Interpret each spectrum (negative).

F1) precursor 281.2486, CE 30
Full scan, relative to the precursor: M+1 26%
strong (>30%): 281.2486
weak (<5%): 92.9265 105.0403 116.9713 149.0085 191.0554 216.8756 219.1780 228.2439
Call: Reads as inorganic or metal-containing ion. A better scan would help confirm this. Retention time: 10.2 min.

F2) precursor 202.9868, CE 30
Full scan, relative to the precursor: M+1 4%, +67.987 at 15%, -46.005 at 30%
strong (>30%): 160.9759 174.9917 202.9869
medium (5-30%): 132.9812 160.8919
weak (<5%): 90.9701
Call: Mass differences fit CO to 174.9917, C2H2O to 160.9759. Tentative formulas, best first: C5H4N2O5P- (score 0.58, explains 60%). Assuming C5H4N2O5P-: peaks explained: 174.9917 C4H4N2O4P-, 160.9759 C3H2N2O4P-, 132.9812 C2H2N2O3P-. Retention time: 10.3 min.

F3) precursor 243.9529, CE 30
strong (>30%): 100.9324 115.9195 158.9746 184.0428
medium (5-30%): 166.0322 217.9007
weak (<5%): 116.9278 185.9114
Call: Reads as inorganic or metal-containing ion. The spectrum may be mixed. Retention time: 10.2 min.

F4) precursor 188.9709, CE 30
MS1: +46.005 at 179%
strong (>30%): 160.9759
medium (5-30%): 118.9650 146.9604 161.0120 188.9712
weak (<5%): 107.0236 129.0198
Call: Reads as inorganic or metal-containing ion. Retention time: 10.2 min.

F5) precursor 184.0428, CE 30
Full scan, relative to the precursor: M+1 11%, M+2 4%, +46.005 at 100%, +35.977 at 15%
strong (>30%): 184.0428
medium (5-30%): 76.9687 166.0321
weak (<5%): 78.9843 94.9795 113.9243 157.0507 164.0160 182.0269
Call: Mass differences fit H2O to 166.0321. Retention time: 10.1 min.

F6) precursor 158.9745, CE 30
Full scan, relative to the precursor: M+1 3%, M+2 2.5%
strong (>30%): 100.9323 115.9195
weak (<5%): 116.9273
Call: Reads as inorganic or metal-containing ion. Retention time: 10.2 min.

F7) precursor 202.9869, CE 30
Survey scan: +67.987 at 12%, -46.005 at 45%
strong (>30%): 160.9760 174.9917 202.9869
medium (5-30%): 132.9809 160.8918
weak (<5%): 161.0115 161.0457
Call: Mass differences fit CO to 174.9917, C2H2O to 160.9760. Tentative formulas, best first: C6H4ClN2O4- (score 0.60, explains 61%). Assuming C6H4ClN2O4-: assigned ions: 174.9917 C5H4ClN2O3-, 160.9760 C4H2ClN2O3-, 132.9809 C3H2ClN2O2-. Retention time: 10.1 min.

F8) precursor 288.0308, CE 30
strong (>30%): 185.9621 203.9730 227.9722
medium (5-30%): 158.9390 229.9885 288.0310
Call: Reads as inorganic or metal-containing ion. Retention time: 10.2 min.

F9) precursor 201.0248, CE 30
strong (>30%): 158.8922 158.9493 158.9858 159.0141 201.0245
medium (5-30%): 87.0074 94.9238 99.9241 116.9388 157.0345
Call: Reads as inorganic or metal-containing ion. Retention time: 10.1 min.

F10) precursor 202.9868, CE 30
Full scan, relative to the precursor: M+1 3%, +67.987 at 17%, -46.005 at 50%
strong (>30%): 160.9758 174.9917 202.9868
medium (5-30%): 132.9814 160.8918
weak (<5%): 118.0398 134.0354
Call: Mass differences fit CO to 174.9917, C2H2O to 160.9758. Tentative formulas, best first: C6H4ClN2O4- (score 0.40, explains 66%). Retention time: 10.2 min.

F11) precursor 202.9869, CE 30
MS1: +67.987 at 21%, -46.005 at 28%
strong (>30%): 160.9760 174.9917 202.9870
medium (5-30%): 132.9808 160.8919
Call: Mass differences fit CO to 174.9917, C2H2O to 160.9760. Tentative formulas, best first: C6H4ClN2O4- (score 0.33, explains 73%). Retention time: 10.2 min.

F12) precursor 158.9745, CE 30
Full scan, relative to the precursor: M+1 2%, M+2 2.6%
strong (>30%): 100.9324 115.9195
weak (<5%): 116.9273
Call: Reads as inorganic or metal-containing ion. Retention time: 10.2 min.

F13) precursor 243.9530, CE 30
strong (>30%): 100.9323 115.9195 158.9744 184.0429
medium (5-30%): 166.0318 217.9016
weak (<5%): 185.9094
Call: Reads as inorganic or metal-containing ion. The spectrum may be mixed. Retention time: 10.2 min.

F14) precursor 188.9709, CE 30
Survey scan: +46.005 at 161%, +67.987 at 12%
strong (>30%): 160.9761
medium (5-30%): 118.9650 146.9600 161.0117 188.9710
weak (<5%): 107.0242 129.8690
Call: Reads as inorganic or metal-containing ion. Retention time: 10.2 min.

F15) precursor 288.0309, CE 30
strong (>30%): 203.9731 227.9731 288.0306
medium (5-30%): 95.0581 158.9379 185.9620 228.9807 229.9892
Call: Reads as inorganic or metal-containing ion. The spectrum may be mixed. Retention time: 10.1 min.

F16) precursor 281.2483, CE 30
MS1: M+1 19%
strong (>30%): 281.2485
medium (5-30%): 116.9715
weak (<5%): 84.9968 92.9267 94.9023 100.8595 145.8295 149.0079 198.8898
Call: Reads as inorganic or metal-containing ion. Retention time: 10.2 min.

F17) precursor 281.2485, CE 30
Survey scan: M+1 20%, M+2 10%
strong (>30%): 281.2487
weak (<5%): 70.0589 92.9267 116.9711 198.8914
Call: Reads as inorganic or metal-containing ion. A better scan would help confirm this. Retention time: 10.2 min.

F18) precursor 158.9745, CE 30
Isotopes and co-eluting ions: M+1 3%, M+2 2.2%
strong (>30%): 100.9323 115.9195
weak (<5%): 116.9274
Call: Reads as inorganic or metal-containing ion. Retention time: 10.2 min.

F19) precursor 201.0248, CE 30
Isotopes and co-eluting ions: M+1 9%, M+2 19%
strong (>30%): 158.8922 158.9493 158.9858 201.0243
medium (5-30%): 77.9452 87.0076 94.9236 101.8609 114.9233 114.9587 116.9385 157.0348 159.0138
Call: Reads as inorganic or metal-containing ion. Retention time: 10.2 min.

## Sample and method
Sample origin: Homo sapiens
Mass spectrometer: Thermo Q Exactive HF hybrid Orbitrap
Method: reversed phase C18, negative mode
Material: iPSC-derived cardiomyocytes
Time: 6 days
Treatment: fatty acid supplementation
Genotype: HADHA knockout
Mass range: lowmz
Study: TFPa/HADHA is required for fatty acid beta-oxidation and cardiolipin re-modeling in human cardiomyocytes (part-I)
